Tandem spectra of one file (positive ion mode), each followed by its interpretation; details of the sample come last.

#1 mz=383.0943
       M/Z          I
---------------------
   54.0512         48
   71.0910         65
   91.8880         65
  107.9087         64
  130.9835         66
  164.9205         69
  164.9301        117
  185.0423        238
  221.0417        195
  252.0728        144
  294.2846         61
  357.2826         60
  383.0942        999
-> Precursor loses C6H10O5 to 221.0417. Peaks explained: 221.0417 C9H10NaO5+, 185.0423 C6H10NaO5+. Tentative composition C15H20NaO10+. Eluted at 61 s.

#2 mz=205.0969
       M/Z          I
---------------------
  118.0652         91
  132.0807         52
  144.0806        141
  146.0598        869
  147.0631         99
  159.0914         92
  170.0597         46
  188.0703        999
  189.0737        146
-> Precursor loses NH3 to 188.0703. Main product ions: 188.0703 C11H10NO2+, 146.0598 C9H8NO+. Likely Tryptophan, NC(Cc1c[nH]c2ccccc12)C(=O)O (C11H12N2O2, [M+H]+). Estimated probability 0.84. Eluted at 62 s.
Possible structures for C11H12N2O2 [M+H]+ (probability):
  Tryptophan, NC(Cc1c[nH]c2ccccc12)C(=O)O 0.84
  other 0.16

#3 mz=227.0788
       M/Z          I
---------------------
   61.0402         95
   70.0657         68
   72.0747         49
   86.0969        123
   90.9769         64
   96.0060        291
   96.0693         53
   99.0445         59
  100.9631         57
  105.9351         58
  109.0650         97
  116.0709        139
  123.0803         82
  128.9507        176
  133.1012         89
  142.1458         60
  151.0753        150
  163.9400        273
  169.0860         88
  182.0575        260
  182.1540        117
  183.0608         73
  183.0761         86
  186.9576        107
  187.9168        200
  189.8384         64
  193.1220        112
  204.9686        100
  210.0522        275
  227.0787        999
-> Precursor loses NH3 to 210.0522, CH3NO to 182.0575. [M+Na]+ of C11H12N2O2; best candidate, uncertain: Tryptophan, NC(Cc1c[nH]c2ccccc12)C(=O)O. Eluted at 63 s.

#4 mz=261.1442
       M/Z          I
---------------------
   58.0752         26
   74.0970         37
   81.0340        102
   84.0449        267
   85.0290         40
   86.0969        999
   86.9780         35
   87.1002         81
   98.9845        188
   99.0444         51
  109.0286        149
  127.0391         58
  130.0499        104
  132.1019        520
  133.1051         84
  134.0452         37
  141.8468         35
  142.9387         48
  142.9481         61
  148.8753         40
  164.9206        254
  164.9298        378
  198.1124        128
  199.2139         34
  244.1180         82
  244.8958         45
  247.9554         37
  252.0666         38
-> Precursor loses C5H7NO3 to 132.1019. [M+H]+ of C11H20N2O5; a weak lead is gamma-Glutamylleucine, CC(C)CC(NC(=O)CCC(N)C(=O)O)C(=O)O or something close to it. Estimated probability 0.58. Eluted at 61 s.
Possible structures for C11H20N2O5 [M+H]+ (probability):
  gamma-Glutamylleucine, CC(C)CC(NC(=O)CCC(N)C(=O)O)C(=O)O 0.58
  gamma-Glu-Ile, CCC(C)C(NC(=O)CCC(N)C(=O)O)C(=O)O 0.09
  other 0.33

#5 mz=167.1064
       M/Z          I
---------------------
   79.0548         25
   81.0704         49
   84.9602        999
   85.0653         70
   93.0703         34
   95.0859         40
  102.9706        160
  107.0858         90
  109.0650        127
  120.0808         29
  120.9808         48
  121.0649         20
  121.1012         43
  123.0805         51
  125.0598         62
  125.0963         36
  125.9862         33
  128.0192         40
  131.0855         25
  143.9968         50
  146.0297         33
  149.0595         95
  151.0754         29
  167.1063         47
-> Ion C10H15O2+, likely [M+H]+ of C10H14O2; structure open. Some main peaks are unassigned, so the spectrum may be mixed. Eluted at 65 s.

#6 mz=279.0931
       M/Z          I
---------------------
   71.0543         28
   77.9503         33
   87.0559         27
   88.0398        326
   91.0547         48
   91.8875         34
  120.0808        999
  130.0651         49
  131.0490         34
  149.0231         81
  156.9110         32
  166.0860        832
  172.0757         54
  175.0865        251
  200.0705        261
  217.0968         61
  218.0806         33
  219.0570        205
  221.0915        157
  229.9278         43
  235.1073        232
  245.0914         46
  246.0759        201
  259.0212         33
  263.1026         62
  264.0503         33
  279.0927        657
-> Small ions: 120.0808 C8H10N+, 88.0398 C3H6NO2+. Often a marker: 120.0808 (phenylalanine immonium); isomers are possible. Eluted at 66 s.

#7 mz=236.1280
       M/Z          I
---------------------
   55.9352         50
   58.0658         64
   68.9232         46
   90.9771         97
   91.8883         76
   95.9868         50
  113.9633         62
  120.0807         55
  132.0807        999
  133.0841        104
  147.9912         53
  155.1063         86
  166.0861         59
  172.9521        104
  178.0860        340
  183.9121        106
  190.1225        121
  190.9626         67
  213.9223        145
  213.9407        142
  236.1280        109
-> Precursor loses CH2O2 to 190.1225. Likely 2-(3-oxobutylamino)-3-phenylpropanoic acid, CC(=O)CCNC(Cc1ccccc1)C(=O)O (C13H17NO3, [M+H]+). Estimated probability 0.70. Eluted at 64 s.
Possible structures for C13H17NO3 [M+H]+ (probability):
  2-(3-oxobutylamino)-3-phenylpropanoic acid, CC(=O)CCNC(Cc1ccccc1)C(=O)O 0.70
  other 0.30

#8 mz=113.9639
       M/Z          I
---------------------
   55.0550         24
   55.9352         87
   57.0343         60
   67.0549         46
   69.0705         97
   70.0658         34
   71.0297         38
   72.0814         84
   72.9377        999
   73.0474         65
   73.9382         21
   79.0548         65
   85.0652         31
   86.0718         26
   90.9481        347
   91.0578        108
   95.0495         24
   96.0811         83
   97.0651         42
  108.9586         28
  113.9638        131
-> Probably not a sample metabolite as such: iron adduct ion, FeC2H4NO+. Estimated probability 0.97. Eluted at 63 s.

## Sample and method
Species: Homo sapiens
MS platform: Q Exactive
Study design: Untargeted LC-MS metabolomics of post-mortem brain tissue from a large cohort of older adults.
Material: brain tissue
Dataset: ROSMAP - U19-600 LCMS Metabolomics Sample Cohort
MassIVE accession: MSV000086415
